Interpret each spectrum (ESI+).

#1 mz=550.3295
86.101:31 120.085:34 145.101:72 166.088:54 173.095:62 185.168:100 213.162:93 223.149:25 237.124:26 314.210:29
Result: Likely formula C27H43N5O7 ([M+H]+, ion C27H44N5O7+). Likely class: Carboxylic acids and derivatives. It comes off at 3.7 min.
Chance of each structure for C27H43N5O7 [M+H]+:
CC(C)CC(NC(=O)C(N)C(C)C)C(=O)NC(C(=O)NC(C)C(=O)NC(Cc1ccccc1)C(=O)O)C(C)O (in silico), p=14%
none of these, p=86%
Peak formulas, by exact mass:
145.101 = C11H13+
166.088 = C9H12NO2+
213.162 = C11H21N2O2+
223.149 = C17H19+
237.124 = C12H17N2O3+
314.210 = C15H28N3O4+

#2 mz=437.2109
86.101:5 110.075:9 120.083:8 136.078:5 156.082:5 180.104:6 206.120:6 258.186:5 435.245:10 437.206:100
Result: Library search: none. No confident formula. It comes off at 4.0 min.

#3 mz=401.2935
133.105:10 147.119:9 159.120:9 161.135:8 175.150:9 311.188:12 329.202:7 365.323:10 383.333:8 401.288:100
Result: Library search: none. No confident formula. It comes off at 6.8 min.

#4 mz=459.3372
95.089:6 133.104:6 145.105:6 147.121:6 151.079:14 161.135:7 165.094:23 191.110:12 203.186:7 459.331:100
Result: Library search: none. No confident formula. It comes off at 7.1 min.

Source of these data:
Source: Mus musculus
MS platform: impact
Run details: treatment: uninfected control; latitude and longitude as deposited: 32.84 N, 117.26 W; extract: 50% methanol; time: day 3 post-infection; infection phase: post; material: feces; method: LC-MS C18 positive ESI, maXis Impact; health: healthy
Accession: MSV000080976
